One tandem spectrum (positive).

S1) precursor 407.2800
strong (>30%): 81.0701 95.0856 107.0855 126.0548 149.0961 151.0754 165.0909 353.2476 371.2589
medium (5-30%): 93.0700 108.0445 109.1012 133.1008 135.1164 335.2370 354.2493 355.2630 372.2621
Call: Likely formula C24H38O5 ([M+H]+, ion C24H39O5+). (p = 0.83). RT 4.9 min.
Peaks:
371.2589 C24H35O3+ (2 H2O lost)
353.2476 C24H33O2+ (3 H2O lost)
335.2370 C24H31O+ (H8O4 lost)
165.0909 C10H13O2+
151.0754 C9H11O2+
149.0961 C10H13O+
135.1164 C10H15+
133.1008 C10H13+
109.1012 C8H13+
107.0855 C8H11+
95.0856 C7H11+
93.0700 C7H9+
81.0701 C6H9+

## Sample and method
Organism: Rattus norvegicus
Instrument: Q Exactive
Material: feces
Dataset: ONR RatStudy
MassIVE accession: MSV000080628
